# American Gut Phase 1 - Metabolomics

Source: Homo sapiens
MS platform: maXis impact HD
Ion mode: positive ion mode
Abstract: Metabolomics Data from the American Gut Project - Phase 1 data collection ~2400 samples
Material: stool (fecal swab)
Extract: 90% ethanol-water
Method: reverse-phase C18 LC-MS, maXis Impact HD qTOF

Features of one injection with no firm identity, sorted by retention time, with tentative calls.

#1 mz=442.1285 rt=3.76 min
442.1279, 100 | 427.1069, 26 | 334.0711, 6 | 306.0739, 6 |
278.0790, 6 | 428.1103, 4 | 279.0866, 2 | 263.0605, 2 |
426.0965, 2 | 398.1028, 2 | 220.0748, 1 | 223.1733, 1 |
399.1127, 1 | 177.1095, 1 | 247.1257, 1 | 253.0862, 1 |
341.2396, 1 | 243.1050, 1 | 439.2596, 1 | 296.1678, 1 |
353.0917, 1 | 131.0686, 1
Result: Ion formula probably C26H20NO6+.

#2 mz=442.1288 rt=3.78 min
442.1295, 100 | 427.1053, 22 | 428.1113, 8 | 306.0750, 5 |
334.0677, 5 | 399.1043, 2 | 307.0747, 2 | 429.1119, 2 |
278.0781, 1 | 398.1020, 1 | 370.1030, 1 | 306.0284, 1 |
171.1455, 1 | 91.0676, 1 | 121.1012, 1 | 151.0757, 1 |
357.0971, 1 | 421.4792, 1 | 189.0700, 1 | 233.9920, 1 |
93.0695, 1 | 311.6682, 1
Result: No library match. Tentative formulas, best first: C18H24N3O8S+, score 0.11.

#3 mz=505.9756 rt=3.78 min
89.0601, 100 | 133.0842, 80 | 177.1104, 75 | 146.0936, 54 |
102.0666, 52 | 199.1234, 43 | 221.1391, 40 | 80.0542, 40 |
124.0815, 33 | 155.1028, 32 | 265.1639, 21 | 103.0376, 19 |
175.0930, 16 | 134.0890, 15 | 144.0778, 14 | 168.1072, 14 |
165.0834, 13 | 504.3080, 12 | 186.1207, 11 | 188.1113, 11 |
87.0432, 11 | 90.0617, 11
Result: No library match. Formula: undetermined. Fragments with one fitting formula: 89.0601 C4H9O2+, 87.0432 C4H7O2+.

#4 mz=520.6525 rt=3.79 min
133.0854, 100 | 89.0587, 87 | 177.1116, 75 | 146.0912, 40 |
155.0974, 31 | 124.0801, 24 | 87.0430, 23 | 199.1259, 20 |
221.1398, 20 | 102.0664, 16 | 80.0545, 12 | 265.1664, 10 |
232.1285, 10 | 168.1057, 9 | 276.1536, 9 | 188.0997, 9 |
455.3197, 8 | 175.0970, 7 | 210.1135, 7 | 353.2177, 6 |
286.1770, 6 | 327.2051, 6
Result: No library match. Formula: undetermined. Fragments with one fitting formula: 146.0912 C5H12N3O2+, 89.0587 C4H9O2+, 87.0430 C4H7O2+.

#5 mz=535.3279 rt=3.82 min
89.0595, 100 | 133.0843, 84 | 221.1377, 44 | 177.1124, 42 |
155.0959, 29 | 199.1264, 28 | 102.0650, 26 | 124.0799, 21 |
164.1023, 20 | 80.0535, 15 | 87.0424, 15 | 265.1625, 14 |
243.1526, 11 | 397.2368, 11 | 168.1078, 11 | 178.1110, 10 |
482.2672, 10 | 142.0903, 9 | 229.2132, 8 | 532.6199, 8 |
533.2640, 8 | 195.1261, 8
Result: Ion formula probably C30H47O8+. A better scan would help confirm this. Much of the strong signal is not assigned to this ion.

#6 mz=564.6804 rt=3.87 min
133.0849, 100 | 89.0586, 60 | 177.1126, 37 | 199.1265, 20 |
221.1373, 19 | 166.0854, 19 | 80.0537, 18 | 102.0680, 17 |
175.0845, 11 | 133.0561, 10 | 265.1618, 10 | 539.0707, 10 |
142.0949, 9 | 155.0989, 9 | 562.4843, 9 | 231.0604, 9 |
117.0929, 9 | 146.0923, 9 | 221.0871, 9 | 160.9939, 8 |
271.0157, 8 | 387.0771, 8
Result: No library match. Formula: undetermined. Fragments with one fitting formula: 89.0586 C4H9O2+.

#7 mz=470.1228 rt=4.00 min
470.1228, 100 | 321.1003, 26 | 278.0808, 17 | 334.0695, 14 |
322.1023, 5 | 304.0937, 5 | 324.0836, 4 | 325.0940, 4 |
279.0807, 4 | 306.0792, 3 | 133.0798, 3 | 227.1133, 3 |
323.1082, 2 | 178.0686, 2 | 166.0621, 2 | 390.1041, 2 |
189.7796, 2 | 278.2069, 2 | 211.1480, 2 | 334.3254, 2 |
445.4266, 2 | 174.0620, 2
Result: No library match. Tentative formulas, best first: C19H24N3O9S+, score 0.09.

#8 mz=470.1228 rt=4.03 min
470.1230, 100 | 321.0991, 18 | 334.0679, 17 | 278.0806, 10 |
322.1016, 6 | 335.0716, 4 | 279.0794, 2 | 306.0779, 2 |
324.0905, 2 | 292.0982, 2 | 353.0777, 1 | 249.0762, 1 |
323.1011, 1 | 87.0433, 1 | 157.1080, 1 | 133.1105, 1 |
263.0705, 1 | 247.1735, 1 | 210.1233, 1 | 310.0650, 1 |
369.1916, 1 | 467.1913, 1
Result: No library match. Tentative formulas, best first: C19H24N3O9S+, score 0.11. Fragments with one fitting formula: 87.0433 C4H7O2+.

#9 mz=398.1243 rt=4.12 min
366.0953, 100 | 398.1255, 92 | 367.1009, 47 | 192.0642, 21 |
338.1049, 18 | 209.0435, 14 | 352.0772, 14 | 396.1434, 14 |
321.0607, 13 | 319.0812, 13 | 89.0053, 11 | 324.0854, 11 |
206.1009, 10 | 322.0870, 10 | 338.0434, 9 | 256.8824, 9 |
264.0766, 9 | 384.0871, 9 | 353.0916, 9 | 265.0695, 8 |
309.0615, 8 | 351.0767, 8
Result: Ion formula probably C21H20NO7+. Confidence 0.59.
Assigned peaks: 192.0642: C10H10NO3+; 209.0435: C10H9O5+; 265.0695: C13H13O6+; 319.0812: C16H15O7+; 321.0607: C18H11NO5+•; 324.0854: C18H14NO5+; 366.0953: C20H16NO6+; 398.1255: C21H20NO7+ precursor

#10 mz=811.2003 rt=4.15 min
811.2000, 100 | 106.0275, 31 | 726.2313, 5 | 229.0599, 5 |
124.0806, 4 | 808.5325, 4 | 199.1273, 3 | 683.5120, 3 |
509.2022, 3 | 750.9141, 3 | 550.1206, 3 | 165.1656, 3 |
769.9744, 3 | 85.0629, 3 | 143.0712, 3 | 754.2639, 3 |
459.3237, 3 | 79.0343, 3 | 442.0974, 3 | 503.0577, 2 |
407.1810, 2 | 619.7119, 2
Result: Likely formula C42H30N6O12 ([M+H]+, ion C42H31N6O12+). Likely class: Carboxylic acids and derivatives. Confidence 0.89.
Candidates for C42H30N6O12 [M+H]+, with the chance of each: 47% inositol hexanicotinate, O=C(OC1C(OC(=O)c2cccnc2)C(OC(=O)c2cccnc2)C(OC(=O)c2cccnc2)C(OC(=O)c2cccnc2)C1OC(=O)c1cccnc1)c1cccnc1; 17% O=C(OC1C(OC(=O)c2cccnc2)C(OC(=O)c2cccnc2)C(OC(=O)c2cccnc2)C(OC(=O)c2cccnc2)C1OC(=O)c1cccnc1)c1ccncc1; 11% O=C(OC1C(OC(=O)c2cccnc2)C(OC(=O)c2cccnc2)C(OC(=O)c2ccccn2)C(OC(=O)c2cccnc2)C1OC(=O)c1cccnc1)c1cccnc1; 25% not listed
Assigned peaks: 229.0599: C12H9N2O3+; 509.2022: C38H25N2+; 811.2000: C42H31N6O12+ precursor

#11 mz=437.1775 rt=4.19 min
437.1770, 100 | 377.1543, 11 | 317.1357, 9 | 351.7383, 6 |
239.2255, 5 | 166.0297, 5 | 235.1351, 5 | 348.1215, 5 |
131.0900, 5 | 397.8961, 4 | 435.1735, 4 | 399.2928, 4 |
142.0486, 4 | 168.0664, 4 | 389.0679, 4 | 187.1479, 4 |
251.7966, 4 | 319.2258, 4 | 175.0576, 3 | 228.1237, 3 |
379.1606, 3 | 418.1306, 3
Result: Ion formula C20H30NaO9+; adduct and structure open. A better scan would help confirm this.

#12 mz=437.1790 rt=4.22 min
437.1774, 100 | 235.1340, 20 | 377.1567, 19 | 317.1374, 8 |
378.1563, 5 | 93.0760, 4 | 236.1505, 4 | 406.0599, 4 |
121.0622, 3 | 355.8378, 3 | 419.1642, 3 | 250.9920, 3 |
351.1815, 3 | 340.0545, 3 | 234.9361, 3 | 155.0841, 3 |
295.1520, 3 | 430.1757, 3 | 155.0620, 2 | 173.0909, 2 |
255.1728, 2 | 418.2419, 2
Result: Ion formula C20H30NaO9+; adduct and structure open. A better scan would help confirm this.

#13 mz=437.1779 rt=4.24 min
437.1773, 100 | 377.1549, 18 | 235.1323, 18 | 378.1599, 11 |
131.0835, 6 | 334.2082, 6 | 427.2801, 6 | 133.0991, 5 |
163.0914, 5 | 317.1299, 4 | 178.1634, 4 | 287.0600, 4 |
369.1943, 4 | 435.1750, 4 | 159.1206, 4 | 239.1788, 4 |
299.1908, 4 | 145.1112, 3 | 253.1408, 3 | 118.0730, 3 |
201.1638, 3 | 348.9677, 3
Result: Ion formula C20H30NaO9+; adduct and structure open.

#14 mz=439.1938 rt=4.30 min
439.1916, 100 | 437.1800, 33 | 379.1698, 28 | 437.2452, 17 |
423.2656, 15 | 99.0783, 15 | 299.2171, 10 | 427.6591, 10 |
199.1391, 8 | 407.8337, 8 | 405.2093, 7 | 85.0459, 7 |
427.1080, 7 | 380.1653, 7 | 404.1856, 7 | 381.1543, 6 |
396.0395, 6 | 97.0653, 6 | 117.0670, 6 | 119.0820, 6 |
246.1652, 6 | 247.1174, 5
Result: Ion formula probably C20H32NaO9+.

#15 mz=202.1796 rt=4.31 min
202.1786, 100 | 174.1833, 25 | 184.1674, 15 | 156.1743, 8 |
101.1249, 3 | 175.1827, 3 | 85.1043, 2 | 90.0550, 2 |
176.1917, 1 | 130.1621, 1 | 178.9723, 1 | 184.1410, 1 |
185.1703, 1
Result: Ion formula C11H24NO2+; adduct and structure open. A better scan would help confirm this.

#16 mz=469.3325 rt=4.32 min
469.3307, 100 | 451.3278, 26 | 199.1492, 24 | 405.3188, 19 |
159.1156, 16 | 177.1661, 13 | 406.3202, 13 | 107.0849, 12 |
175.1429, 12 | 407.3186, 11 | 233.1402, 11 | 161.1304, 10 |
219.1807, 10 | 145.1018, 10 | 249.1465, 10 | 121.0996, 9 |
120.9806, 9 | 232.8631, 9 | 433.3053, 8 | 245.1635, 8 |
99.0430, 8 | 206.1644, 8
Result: Ion formula probably C30H45O4+.

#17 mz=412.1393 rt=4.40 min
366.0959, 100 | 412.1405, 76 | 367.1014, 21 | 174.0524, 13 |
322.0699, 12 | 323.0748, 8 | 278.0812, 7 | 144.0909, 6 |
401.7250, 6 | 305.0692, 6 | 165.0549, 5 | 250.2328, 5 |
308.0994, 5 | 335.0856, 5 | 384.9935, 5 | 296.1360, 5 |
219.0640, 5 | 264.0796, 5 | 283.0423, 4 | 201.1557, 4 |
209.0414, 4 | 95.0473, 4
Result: Ion formula probably C22H22NO7+. Confidence 0.78.
Candidates for C22H21NO7 [M+H]+, with the chance of each: 9% CCOC(=O)CCc1c(C)c2ccc(OCc3ccc([N+](=O)[O-])cc3)cc2oc1=O; 4% CCOC12C(=O)c3ccc(OC)c(OC)c3C(=O)N1CCc1cc3c(cc12)OCO3 (in silico); 87% not listed
Assigned peaks: 165.0549: C9H9O3+; 219.0640: C12H11O4+; 278.0812: C17H12NO3+; 322.0699: C18H12NO5+; 366.0959: C20H16NO6+; 412.1405: C22H22NO7+ precursor

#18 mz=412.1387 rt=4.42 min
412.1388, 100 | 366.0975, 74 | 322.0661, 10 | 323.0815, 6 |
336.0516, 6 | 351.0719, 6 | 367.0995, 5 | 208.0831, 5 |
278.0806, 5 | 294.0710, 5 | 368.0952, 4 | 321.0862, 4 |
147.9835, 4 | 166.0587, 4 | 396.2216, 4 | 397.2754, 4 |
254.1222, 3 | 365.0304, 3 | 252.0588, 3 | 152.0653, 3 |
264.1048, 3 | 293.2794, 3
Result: Ion formula probably C22H22NO7+. A better scan would help confirm this. Confidence 0.76.
Assigned peaks: 278.0806: C17H12NO3+; 366.0975: C20H16NO6+; 412.1388: C22H22NO7+ precursor

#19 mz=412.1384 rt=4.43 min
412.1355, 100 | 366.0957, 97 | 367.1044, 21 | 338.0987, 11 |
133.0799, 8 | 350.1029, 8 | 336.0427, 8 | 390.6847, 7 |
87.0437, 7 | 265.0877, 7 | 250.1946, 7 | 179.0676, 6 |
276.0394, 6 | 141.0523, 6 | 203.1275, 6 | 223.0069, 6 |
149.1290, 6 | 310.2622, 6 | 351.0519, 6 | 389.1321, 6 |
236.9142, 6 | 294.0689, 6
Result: [M+H]+ of C22H21NO7; best candidate, uncertain: CCOC(=O)CCc1c(C)c2ccc(OCc3ccc([N+](=O)[O-])cc3)cc2oc1=O. Confidence 0.70.
Candidates for C22H21NO7 [M+H]+, with the chance of each: 70% CCOC(=O)CCc1c(C)c2ccc(OCc3ccc([N+](=O)[O-])cc3)cc2oc1=O; 30% not listed
Assigned peaks: 87.0437: C4H7O2+; 350.1029: C20H16NO5+; 366.0957: C20H16NO6+; 367.1044: C20H17NO6+•; 412.1355: C22H22NO7+ precursor

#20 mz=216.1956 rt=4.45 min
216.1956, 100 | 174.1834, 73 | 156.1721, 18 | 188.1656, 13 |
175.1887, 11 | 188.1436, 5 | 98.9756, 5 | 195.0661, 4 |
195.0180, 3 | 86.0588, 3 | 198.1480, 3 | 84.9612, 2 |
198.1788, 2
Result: Ion formula C12H26NO2+; adduct and structure open. A better scan would help confirm this.

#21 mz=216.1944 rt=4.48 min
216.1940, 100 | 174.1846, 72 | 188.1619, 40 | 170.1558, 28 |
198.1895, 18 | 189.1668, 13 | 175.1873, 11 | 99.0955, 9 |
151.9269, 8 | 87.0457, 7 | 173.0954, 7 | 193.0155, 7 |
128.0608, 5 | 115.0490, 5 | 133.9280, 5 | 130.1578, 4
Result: Ion formula C12H26NO2+; adduct and structure open. A better scan would help confirm this.

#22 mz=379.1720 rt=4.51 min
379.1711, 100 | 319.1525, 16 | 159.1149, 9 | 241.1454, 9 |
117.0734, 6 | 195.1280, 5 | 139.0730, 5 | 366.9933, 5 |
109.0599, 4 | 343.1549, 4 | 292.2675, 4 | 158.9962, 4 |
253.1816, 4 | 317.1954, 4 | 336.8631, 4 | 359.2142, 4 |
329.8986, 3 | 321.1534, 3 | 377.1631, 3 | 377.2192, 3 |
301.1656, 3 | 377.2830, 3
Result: Ion formula probably C18H28NaO7+.
